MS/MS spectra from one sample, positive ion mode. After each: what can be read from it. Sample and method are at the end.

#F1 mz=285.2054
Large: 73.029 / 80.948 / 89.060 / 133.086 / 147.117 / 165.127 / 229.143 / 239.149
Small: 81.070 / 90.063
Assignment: Ion formula probably C16H29O4+. (p = 0.81). Retention 262 s.
Peak formulas, by exact mass: 73.029 C3H5O2+ | 81.070 C6H9+ | 147.117 C11H15+ | 165.127 C11H17O+ | 229.143 C12H21O4+ loss of C4H8

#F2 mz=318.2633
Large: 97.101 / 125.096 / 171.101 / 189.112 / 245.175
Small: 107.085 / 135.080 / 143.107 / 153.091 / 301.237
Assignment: Tentatively Dibutyl nonanedioate, CCCCOC(=O)CCCCCCCC(=O)OCCCC or a related isomer (C17H32O4, [M+NH4]+). Likely class: Fatty Acyls. (p = 0.63). Retention 315 s.
Structure candidates for C17H32O4 [M+NH4]+, most likely first: 0.49 Dibutyl nonanedioate, CCCCOC(=O)CCCCCCCC(=O)OCCCC | 0.51 other
Peak formulas, by exact mass: 97.101 C7H13+ | 107.085 C8H11+ | 125.096 C8H13O+ | 135.080 C9H11O+ | 143.107 C8H15O2+ | 153.091 C9H13O2+ | 171.101 C9H15O3+ | 189.112 C9H17O4+ | 245.175 C13H25O4+ loss of C4H11N | 301.237 C17H33O4+ loss of NH3

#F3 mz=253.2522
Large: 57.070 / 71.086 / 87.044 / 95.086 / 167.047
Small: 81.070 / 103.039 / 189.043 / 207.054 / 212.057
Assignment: Composition C17H33O+; not identified further. Some main peaks are unassigned, so the spectrum may be mixed. Retention 249 s.

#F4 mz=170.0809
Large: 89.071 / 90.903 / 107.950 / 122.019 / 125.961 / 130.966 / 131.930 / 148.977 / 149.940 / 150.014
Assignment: Likely inorganic or metal-containing ion. (p = 0.80). Retention 569 s.

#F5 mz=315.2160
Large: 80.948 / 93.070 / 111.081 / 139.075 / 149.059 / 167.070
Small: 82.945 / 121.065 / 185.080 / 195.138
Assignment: C17H31O5+; most likely C17H30O5 as [M+H]+. No structure assigned. (p = 0.84). Retention 269 s.
Peak formulas, by exact mass: 93.070 C7H9+ | 111.081 C7H11O+ | 121.065 C8H9O+ | 139.075 C8H11O2+ | 149.059 C9H9O2+ | 167.070 C9H11O3+ | 185.080 C9H13O4+ | 195.138 C12H19O2+

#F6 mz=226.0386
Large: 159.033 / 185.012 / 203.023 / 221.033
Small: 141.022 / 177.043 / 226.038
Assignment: Probably not a sample metabolite as such: calcium adduct ion, CaC8H12NO4+. (p = 0.88). Retention 250 s.

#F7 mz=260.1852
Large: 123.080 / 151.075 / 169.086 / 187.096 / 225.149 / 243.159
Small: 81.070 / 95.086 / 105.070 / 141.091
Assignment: C13H26NO4+; most likely C13H22O4 as [M+NH4]+. No structure assigned. (p = 0.99). Retention 216 s.
Peak formulas, by exact mass: 81.070 C6H9+ | 95.086 C7H11+ | 105.070 C8H9+ | 123.080 C8H11O+ | 141.091 C8H13O2+ | 187.096 C9H15O4+ loss of C4H11N | 225.149 C13H21O3+ loss of H2O + NH3 | 243.159 C13H23O4+ loss of NH3

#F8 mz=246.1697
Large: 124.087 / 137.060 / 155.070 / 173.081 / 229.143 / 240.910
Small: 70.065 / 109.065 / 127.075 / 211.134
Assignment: C12H24NO4+; most likely C12H20O4 as [M+NH4]+. No structure assigned. Retention 202 s.

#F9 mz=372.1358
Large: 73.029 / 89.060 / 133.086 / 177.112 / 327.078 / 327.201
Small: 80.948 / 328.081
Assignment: Losses from the precursor: C2H7N to 327.078. Small ions: 89.060 C4H9O2+, 73.029 C3H5O2+. Formula candidates: C20H23NO4P+ 0.33. Retention 261 s.

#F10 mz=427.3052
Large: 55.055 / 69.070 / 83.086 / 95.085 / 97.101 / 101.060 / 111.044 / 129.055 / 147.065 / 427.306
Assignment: Ion formula probably C24H43O6+. (p = 0.79). Retention 257 s.
Peak formulas, by exact mass: 55.055 C4H7+ | 69.070 C5H9+ | 83.086 C6H11+ | 95.085 C7H11+ | 97.101 C7H13+ | 101.060 C5H9O2+ | 111.044 C6H7O2+ | 129.055 C6H9O3+ | 147.065 C6H11O4+ | 427.306 C24H43O6+ (precursor)

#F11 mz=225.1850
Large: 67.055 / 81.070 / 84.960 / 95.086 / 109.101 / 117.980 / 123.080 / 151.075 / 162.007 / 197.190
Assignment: Composition C14H25O2+; not identified further. (p = 0.97). Retention 206 s.
Peak formulas, by exact mass: 67.055 C5H7+ | 81.070 C6H9+ | 95.086 C7H11+ | 109.101 C8H13+ | 123.080 C8H11O+ | 197.190 C13H25O+ loss of CO

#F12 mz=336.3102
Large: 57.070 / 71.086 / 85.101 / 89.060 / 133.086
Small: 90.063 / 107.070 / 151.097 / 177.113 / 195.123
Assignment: Likely Triethylene Glycol Monododecyl Ether, CCCCCCCCCCCCOCCOCCOCCO or a close isomer (C18H38O4, [M+NH4]+). (p = 0.75). Retention 263 s.
Structure candidates for C18H38O4 [M+NH4]+, most likely first: 0.75 Triethylene Glycol Monododecyl Ether, CCCCCCCCCCCCOCCOCCOCCO | 0.25 other
Peak formulas, by exact mass: 57.070 C4H9+ | 71.086 C5H11+ | 85.101 C6H13+ | 107.070 C4H11O3+ | 151.097 C6H15O4+

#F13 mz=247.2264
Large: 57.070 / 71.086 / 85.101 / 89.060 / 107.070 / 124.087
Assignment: Tentatively 2-(2-decoxyethoxy)ethanol, CCCCCCCCCCOCCOCCO or a related isomer (C14H30O3, [M+H]+). Likely class: Organooxygen compounds. (p = 0.55). Retention 263 s.
Structure candidates for C14H30O3 [M+H]+, most likely first: 0.55 2-(2-decoxyethoxy)ethanol, CCCCCCCCCCOCCOCCO | 0.07 2-[2-(8-methylnonoxy)ethoxy]ethanol, CC(C)CCCCCCCOCCOCCO | 0.06 2-[2-(7-methylnonoxy)ethoxy]ethanol, CCC(C)CCCCCCOCCOCCO | 0.32 other
Peak formulas, by exact mass: 57.070 C4H9+ | 71.086 C5H11+ | 85.101 C6H13+ | 107.070 C4H11O3+

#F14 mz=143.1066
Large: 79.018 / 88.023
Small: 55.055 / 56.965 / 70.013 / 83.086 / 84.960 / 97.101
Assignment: C8H15O2+; most likely C8H14O2 as [M+H]+. No structure assigned. Some main peaks are unassigned, so the spectrum may be mixed. Retention 229 s.

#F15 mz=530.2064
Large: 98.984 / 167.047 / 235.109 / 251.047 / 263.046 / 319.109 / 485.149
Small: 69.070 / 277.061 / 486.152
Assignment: Losses from the precursor: C2H7N to 485.149. Small ions: 69.070 C5H9+. Retention 240 s.

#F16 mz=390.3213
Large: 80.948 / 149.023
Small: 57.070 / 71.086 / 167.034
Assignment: C21H44NO5+; most likely C21H40O5 as [M+NH4]+. No structure assigned. Retention 287 s.

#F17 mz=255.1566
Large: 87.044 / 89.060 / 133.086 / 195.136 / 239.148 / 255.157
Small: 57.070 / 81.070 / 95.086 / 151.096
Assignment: C12H24NaO4+; most likely C12H24O4 as [M+Na]+. No structure assigned. (p = 0.77). Retention 228 s.
Peak formulas, by exact mass: 57.070 C4H9+ | 81.070 C6H9+ | 87.044 C4H7O2+ | 89.060 C4H9O2+ | 95.086 C7H11+ | 133.086 C6H13O3+ | 151.096 C6H15O4+ | 195.136 C10H20NaO2+ loss of C2H4O2 | 255.157 C12H24NaO4+ (precursor)

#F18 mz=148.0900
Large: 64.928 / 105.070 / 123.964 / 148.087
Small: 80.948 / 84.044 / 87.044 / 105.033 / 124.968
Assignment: Small ions: 105.070 C8H9+. Retention 296 s.

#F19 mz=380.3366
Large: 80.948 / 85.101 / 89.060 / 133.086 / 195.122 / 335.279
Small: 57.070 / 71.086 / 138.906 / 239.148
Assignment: Likely 3,6,9,12-Tetraoxatetracosan-1-ol, CCCCCCCCCCCCOCCOCCOCCOCCO or a close isomer (C20H42O5, [M+NH4]+). (p = 0.75). Retention 265 s.
Structure candidates for C20H42O5 [M+NH4]+, most likely first: 0.75 3,6,9,12-Tetraoxatetracosan-1-ol, CCCCCCCCCCCCOCCOCCOCCOCCO | 0.25 other
Peak formulas, by exact mass: 57.070 C4H9+ | 71.086 C5H11+ | 85.101 C6H13+ | 195.122 C8H19O5+ | 335.279 C18H39O5+ loss of C2H7N

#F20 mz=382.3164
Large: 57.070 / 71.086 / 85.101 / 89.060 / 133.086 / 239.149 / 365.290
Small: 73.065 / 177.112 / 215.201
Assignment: Tentatively 3,6,9,12,15-Pentaoxatetracosan-1-ol, CCCCCCCCCOCCOCCOCCOCCOCCO or a related isomer (C19H40O6, [M+NH4]+). Likely class: Organooxygen compounds. (p = 0.51). Retention 246 s.
Structure candidates for C19H40O6 [M+NH4]+, most likely first: 0.37 3,6,9,12,15-Pentaoxatetracosan-1-ol, CCCCCCCCCOCCOCCOCCOCCOCCO | 0.07 CCC(C)CCCCCOCCOCCOCCOCCOCCO | 0.07 CCCCCCC(C)COCCOCCOCCOCCOCCO | 0.05 CCCC(C)CCCCOCCOCCOCCOCCOCCO | 0.05 CCCCCC(C)CCOCCOCCOCCOCCOCCO | 0.39 other
Peak formulas, by exact mass: 57.070 C4H9+ | 71.086 C5H11+ | 73.065 C4H9O+ | 85.101 C6H13+ | 89.060 C4H9O2+ | 133.086 C6H13O3+ | 177.112 C8H17O4+ | 239.149 C10H23O6+ | 365.290 C19H41O6+ loss of NH3

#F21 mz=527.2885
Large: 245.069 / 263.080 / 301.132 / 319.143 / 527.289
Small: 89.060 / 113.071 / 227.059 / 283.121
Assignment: Small ions: 113.071 C5H9N2O+, 89.060 C4H9O2+. Retention 230 s.

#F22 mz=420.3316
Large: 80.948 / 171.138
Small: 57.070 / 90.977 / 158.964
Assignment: Likely Triethylene glycol bis(2-ethylhexanoate), CCCCC(CC)C(=O)OCCOCCOCCOC(=O)C(CC)CCCC (C22H42O6, [M+NH4]+). A better scan would help confirm this. (p = 0.80). Retention 328 s.
Structure candidates for C22H42O6 [M+NH4]+, most likely first: 0.80 Triethylene glycol bis(2-ethylhexanoate), CCCCC(CC)C(=O)OCCOCCOCCOC(=O)C(CC)CCCC | 0.20 other
Peak formulas, by exact mass: 57.070 C4H9+ from *CCCC | 171.138 C10H19O2+ from *CCOC(=O)C(CC)CCCC

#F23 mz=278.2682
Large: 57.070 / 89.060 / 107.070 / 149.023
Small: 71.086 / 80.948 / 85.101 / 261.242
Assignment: C15H36NO3+; most likely C15H32O3 as [M+NH4]+. No structure assigned. (p = 0.84). Retention 282 s.
Structure candidates for C15H32O3 [M+NH4]+, most likely first: 0.24 2-(2-undecoxyethoxy)ethanol, CCCCCCCCCCCOCCOCCO | 0.17 2-[2-(9-methyldecoxy)ethoxy]ethanol, CC(C)CCCCCCCCOCCOCCO | 0.07 2-[2-(8-methyldecoxy)ethoxy]ethanol, CCC(C)CCCCCCCOCCOCCO | 0.52 other
Peak formulas, by exact mass: 57.070 C4H9+ | 71.086 C5H11+ | 85.101 C6H13+ | 107.070 C4H11O3+ | 261.242 C15H33O3+ loss of NH3

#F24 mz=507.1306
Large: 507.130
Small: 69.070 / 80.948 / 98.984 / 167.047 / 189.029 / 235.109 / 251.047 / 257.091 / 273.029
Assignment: Small ions: 69.070 C5H9+. Formula candidates: C26H24N2O7P+ 0.08. Retention 240 s.

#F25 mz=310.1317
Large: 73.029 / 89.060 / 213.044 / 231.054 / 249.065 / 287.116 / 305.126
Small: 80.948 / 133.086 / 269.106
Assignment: Small ions: 89.060 C4H9O2+, 73.029 C3H5O2+. Retention 214 s.

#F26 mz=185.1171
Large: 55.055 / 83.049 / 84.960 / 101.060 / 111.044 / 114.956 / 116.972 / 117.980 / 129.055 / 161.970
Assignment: Composition C10H17O3+; not identified further. A better scan would help confirm this. (p = 0.95). Retention 276 s.
Structure candidates for C10H18O4 [M+H-H2O]+, most likely first: 0.18 COC(=O)CCCCCCCC(=O)O | 0.03 Sebacic acid, O=C(O)CCCCCCCCC(=O)O | 0.79 other
Peak formulas, by exact mass: 55.055 C4H7+ | 83.049 C5H7O+ | 101.060 C5H9O2+ loss of C5H8O | 111.044 C6H7O2+ loss of C4H10O | 129.055 C6H9O3+ loss of C4H8

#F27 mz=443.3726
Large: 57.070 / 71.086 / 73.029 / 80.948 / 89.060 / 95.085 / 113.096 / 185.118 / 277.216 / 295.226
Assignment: Small ions: 95.085 C7H11+, 89.060 C4H9O2+, 73.029 C3H5O2+, 71.086 C5H11+, 57.070 C4H9+. Retention 341 s.

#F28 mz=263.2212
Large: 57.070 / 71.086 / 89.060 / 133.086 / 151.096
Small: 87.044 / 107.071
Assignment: Tentatively 2-[2-(2-octoxyethoxy)ethoxy]ethanol, CCCCCCCCOCCOCCOCCO (C14H30O4, [M+H]+). (p = 0.70). Retention 227 s.
Structure candidates for C14H30O4 [M+H]+, most likely first: 0.70 2-[2-(2-octoxyethoxy)ethoxy]ethanol, CCCCCCCCOCCOCCOCCO | 0.04 2-[2-[2-(2-ethylhexoxy)ethoxy]ethoxy]ethanol, CCCCC(CC)COCCOCCOCCO | 0.26 other
Peak formulas, by exact mass: 57.070 C4H9+ | 71.086 C5H11+ | 87.044 C4H7O2+ | 107.071 C4H11O3+ | 151.096 C6H15O4+

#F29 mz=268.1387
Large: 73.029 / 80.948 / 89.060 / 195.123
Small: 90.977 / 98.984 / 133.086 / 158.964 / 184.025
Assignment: Ion formula probably C10H22NO7+. The call may need more than this one scan. (p = 0.69). Retention 347 s.
Structure candidates for C10H18O7 [M+NH4]+, most likely first: 0.09 CC(O)C(=O)OCCOCCOC(=O)C(C)O | 0.03 3-[2-[2-(2-carboxyethoxy)ethoxy]ethoxy]propanoic acid, O=C(O)CCOCCOCCOCCC(=O)O | 0.88 other
Peak formulas, by exact mass: 73.029 C3H5O2+ | 89.060 C4H9O2+ | 133.086 C6H13O3+ | 195.123 C8H19O5+ loss of C2H3NO2

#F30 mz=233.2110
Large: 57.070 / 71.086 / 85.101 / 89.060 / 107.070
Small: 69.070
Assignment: Tentatively 2-(2-nonoxyethoxy)ethanol, CCCCCCCCCOCCOCCO (C13H28O3, [M+H]+). Likely class: Organooxygen compounds. (p = 0.57). Retention 246 s.
Structure candidates for C13H28O3 [M+H]+, most likely first: 0.57 2-(2-nonoxyethoxy)ethanol, CCCCCCCCCOCCOCCO | 0.04 2-[2-(7-methyloctoxy)ethoxy]ethanol, CC(C)CCCCCCOCCOCCO | 0.39 other
Peak formulas, by exact mass: 57.070 C4H9+ | 69.070 C5H9+ | 71.086 C5H11+ | 85.101 C6H13+ | 107.070 C4H11O3+

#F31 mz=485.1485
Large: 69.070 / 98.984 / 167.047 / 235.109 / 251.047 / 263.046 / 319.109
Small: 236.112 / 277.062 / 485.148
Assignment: Ion formula probably C22H31O8P2+. (p = 0.66). Retention 239 s.
Structure candidates for C22H30O8P2 [M+H]+, most likely first: 0.19 CC1(C)COP(=O)(OCC(C)(C)COP(=O)(Oc2ccccc2)Oc2ccccc2)OC1 (in silico) | 0.81 other
Peak formulas, by exact mass: 69.070 C5H9+ | 98.984 H4O4P+ | 167.047 C5H12O4P+ | 235.109 C10H20O4P+ | 251.047 C12H12O4P+ | 263.046 C13H12O4P+ | 277.062 C14H14O4P+ | 485.148 C22H31O8P2+ (precursor)

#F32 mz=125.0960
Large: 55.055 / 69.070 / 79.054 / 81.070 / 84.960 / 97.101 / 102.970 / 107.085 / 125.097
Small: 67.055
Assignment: Composition C8H13O+; not identified further. (p = 1.00). Retention 229 s.
Peak formulas, by exact mass: 55.055 C4H7+ loss of C4H6O | 67.055 C5H7+ loss of C3H6O | 69.070 C5H9+ loss of C3H4O | 79.054 C6H7+ loss of C2H6O | 81.070 C6H9+ loss of C2H4O | 97.101 C7H13+ loss of CO | 107.085 C8H11+ loss of H2O | 125.097 C8H13O+ (precursor)

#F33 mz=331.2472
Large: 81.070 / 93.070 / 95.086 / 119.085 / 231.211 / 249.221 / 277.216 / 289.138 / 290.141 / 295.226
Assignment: A weak lead: FA 18:1;O3, C18H34O5, [M+H]+. (p = 0.50). Retention 229 s.
Peak formulas, by exact mass: 81.070 C6H9+ | 93.070 C7H9+ | 95.086 C7H11+ | 119.085 C9H11+ | 231.211 C17H27+ | 249.221 C17H29O+ loss of CH6O4 | 277.216 C18H29O2+ loss of 3 H2O | 295.226 C18H31O3+ loss of 2 H2O

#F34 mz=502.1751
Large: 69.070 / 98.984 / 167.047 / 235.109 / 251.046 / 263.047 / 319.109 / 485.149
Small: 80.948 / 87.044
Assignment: Losses from the precursor: NH3 to 485.149. Small ions: 69.070 C5H9+. Retention 240 s.

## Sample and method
Source given for the study: environmental samples
Mass spectrometer: Q Exactive
Preparation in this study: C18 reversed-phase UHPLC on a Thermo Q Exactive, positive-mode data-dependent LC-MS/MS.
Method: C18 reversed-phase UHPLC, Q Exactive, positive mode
Study: EMP 500 Metabolomics
